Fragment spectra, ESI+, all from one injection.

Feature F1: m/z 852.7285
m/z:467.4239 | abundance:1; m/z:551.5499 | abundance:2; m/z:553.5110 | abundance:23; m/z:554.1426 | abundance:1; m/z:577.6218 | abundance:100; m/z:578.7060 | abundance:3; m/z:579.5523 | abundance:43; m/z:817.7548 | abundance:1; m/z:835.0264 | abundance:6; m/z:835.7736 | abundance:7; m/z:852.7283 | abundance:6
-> The ion is C51H98NO8+. This scan alone may not settle the call. It comes off at 1557 s.

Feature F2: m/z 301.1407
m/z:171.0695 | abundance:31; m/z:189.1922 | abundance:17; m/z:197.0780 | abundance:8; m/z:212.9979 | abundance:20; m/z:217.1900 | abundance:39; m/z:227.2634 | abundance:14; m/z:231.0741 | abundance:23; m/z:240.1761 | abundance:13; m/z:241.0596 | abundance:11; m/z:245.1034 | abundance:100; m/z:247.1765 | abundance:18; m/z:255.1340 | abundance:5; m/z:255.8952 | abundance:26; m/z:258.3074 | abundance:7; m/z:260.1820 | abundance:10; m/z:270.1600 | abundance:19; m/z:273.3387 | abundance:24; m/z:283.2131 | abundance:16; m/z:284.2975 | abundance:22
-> Ion formula probably C16H22NaO4+. This scan alone may not settle the call. Much of the strong signal is not assigned to this ion. It comes off at 1549 s.

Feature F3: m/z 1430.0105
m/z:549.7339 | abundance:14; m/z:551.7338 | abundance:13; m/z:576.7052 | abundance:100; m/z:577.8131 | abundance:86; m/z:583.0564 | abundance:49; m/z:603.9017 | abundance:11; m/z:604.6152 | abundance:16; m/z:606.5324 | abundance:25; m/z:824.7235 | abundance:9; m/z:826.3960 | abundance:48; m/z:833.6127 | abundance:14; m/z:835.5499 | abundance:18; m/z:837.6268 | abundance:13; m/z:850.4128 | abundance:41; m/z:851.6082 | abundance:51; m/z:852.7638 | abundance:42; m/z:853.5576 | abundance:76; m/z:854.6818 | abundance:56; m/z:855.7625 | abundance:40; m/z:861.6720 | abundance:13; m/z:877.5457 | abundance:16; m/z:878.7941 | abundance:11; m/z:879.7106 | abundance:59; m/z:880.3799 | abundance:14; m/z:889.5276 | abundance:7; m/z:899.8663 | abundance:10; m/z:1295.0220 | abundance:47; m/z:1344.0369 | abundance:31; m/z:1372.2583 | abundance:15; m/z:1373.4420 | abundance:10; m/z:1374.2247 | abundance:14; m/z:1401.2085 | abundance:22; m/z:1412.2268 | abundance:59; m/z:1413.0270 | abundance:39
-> Ion formula probably C79H147O17P2+. This ion alone may not settle the call. Much of the strong signal is not assigned to this ion. It comes off at 1522 s.

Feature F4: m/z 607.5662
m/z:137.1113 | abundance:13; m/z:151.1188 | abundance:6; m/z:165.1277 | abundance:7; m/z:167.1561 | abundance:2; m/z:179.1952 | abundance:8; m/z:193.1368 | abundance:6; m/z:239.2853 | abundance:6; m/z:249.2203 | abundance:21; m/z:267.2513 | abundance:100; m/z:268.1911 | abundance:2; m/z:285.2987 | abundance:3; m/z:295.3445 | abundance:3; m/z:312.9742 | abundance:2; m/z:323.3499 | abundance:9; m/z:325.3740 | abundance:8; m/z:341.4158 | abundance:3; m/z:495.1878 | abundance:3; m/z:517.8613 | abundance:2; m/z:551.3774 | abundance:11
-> The ion is C39H75O4+. This scan alone may not settle the call. It comes off at 1526 s.

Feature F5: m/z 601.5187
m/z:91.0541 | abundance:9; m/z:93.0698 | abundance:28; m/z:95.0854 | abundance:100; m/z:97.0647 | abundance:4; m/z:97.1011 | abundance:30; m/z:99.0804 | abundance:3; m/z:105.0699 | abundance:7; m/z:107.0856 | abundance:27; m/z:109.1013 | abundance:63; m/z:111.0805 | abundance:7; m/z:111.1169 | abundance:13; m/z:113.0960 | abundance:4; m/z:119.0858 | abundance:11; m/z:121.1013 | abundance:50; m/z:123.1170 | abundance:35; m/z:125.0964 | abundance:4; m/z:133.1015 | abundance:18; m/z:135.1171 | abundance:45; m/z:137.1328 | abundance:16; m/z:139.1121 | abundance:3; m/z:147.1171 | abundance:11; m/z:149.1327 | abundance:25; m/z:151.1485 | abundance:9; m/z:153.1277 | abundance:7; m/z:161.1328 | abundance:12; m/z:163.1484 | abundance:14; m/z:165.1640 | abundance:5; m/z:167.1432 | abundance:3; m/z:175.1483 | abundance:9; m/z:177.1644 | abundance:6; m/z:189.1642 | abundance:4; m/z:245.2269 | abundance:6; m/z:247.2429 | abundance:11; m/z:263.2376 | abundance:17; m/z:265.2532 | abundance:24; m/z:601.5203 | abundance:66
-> Ion formula probably C39H69O4+. Estimated probability 0.85. It comes off at 1502 s.

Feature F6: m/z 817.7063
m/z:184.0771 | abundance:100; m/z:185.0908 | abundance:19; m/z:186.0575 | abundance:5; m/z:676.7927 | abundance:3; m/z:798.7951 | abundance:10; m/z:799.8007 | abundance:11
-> Ion formula probably C47H96N2O6P+. What was isolated is the M+2 isotope of that ion. Estimated probability 0.66. It comes off at 1482 s.

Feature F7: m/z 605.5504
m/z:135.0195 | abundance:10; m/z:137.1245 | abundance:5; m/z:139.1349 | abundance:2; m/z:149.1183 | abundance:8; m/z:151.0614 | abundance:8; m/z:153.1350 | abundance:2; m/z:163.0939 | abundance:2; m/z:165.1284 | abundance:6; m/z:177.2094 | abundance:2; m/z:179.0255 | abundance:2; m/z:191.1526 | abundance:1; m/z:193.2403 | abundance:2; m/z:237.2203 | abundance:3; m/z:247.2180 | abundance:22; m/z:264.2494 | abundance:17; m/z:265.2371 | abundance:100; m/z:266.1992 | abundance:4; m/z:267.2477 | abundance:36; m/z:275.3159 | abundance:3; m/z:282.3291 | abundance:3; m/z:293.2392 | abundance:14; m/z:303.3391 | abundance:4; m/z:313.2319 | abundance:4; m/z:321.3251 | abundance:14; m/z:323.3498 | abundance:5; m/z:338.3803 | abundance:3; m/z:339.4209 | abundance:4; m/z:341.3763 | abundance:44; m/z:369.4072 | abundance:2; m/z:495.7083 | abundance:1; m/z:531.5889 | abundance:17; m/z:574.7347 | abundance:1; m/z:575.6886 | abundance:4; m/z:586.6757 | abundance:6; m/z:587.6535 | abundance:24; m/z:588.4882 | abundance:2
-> Ion formula probably C39H73O4+. It comes off at 1479 s.

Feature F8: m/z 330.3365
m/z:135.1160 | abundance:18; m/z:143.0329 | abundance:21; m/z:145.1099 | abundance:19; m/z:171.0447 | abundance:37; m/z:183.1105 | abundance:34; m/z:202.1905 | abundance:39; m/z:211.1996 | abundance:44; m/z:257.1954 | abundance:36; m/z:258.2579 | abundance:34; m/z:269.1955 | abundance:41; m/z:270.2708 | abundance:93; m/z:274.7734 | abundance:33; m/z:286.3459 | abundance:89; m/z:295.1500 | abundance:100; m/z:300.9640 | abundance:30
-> Ion formula probably C20H44NO2+. It comes off at 1554 s.

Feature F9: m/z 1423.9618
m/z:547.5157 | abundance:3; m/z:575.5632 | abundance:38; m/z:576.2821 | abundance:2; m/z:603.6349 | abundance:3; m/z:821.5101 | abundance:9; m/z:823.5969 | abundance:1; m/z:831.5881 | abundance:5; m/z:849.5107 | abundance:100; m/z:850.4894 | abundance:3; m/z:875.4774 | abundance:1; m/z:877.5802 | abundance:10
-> Ion formula probably C77H142NaO17P2+. This scan alone may not settle the call. Much of the strong signal is not assigned to this ion. It comes off at 1498 s.

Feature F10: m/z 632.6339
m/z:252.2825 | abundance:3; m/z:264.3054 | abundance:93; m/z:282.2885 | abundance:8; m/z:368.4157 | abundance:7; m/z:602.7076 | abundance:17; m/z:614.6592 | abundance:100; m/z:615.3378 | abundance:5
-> The ion is C42H82NO2+. This scan alone may not settle the call. Much of the strong signal is not assigned to this ion. It comes off at 1543 s.

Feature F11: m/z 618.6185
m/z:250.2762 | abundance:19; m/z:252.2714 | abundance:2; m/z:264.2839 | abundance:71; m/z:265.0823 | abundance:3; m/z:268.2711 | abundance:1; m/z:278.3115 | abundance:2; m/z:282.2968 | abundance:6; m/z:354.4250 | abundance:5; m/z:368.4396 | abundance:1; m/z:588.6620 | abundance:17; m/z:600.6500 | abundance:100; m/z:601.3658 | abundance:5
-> The ion is C41H80NO2+. This scan alone may not settle the call. Much of the strong signal is not assigned to this ion. It comes off at 1511 s.

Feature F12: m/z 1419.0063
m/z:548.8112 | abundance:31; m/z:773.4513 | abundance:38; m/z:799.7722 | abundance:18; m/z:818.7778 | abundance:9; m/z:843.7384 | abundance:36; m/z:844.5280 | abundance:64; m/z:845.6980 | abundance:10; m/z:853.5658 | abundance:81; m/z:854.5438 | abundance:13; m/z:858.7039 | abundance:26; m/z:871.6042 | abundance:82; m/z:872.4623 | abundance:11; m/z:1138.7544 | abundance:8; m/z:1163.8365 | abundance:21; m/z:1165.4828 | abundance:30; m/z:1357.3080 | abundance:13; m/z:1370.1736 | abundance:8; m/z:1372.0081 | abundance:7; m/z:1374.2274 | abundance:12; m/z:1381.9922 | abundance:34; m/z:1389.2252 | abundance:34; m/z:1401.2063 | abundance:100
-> Ion formula probably C77H146NO17P2+. Much of the strong signal is not assigned to this ion. It comes off at 1497 s.

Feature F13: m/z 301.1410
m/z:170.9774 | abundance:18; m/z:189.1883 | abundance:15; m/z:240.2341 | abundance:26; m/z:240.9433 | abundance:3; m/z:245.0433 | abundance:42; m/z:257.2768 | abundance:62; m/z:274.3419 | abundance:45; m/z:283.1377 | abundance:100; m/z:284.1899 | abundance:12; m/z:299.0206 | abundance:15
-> Ion formula probably C16H22NaO4+. This scan alone may not settle the call. Much of the strong signal is not assigned to this ion. It comes off at 1517 s.

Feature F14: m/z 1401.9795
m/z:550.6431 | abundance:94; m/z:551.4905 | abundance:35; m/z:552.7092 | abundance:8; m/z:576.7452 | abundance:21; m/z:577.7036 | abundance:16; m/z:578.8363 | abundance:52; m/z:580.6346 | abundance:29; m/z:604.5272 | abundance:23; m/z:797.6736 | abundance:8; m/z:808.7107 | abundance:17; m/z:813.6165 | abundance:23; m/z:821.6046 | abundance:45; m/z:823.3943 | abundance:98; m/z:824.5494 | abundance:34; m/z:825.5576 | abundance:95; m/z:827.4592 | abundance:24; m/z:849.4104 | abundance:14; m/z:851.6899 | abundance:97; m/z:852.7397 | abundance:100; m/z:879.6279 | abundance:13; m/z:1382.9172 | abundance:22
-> Ion formula probably C77H143O17P2+. This ion alone may not settle the call. Much of the strong signal is not assigned to this ion. It comes off at 1496 s.

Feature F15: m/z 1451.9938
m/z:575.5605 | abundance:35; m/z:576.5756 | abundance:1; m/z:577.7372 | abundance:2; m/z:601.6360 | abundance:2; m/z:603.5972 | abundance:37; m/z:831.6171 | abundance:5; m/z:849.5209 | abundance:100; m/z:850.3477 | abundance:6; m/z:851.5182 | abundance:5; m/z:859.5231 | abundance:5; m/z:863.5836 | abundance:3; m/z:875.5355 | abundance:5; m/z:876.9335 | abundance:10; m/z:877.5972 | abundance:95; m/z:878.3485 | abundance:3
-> Ion formula probably C79H146NaO17P2+. This scan alone may not settle the call. Much of the strong signal is not assigned to this ion. It comes off at 1527 s.

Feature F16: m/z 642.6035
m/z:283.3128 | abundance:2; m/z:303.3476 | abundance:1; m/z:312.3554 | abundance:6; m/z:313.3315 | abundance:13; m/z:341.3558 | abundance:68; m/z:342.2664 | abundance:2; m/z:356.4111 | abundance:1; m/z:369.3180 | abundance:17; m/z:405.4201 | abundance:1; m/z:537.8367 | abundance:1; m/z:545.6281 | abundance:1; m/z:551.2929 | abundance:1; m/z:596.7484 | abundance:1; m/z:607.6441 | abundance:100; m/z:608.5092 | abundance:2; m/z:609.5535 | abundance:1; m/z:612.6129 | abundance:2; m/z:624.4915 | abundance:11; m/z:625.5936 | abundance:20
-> The ion is C39H80NO5+. This scan alone may not settle the call. Much of the strong signal is not assigned to this ion. It comes off at 1520 s.

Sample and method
Organism: Homo sapiens
Instrument: LTQ Orbitrap Velos
Sample metadata: strain: HEK293T cell line; method: positive ion mode lipidomics, LC-MS/MS; genotype: ZIKV NS4B expression; material: cultured cells (lipid extract)
Data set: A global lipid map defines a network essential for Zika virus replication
